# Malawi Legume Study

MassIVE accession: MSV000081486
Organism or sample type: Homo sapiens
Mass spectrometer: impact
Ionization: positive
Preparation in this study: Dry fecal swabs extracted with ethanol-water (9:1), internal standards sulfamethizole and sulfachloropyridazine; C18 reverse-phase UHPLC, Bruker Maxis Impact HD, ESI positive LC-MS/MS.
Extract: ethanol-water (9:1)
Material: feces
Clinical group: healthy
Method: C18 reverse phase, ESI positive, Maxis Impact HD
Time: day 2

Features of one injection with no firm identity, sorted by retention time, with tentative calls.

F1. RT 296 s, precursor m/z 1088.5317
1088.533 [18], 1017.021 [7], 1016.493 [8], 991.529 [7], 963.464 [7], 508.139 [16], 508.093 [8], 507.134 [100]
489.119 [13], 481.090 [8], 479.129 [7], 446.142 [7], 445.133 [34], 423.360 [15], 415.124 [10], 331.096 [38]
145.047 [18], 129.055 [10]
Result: By mass alone: 129.055 C6H9O3+. No confident formula. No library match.

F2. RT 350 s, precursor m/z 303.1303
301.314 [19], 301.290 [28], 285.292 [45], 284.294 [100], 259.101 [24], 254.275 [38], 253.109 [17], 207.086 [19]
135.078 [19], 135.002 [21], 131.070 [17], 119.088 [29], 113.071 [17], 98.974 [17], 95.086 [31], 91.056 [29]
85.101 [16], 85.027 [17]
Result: By mass alone: 113.071 C5H9N2O+, 95.086 C7H11+, 85.101 C6H13+. No confident formula. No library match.

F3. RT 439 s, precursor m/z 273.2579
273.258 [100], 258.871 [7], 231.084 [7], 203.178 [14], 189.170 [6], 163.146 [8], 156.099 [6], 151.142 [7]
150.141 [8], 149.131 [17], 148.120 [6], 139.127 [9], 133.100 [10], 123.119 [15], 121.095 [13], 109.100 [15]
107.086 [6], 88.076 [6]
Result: Tentative composition C20H33+.
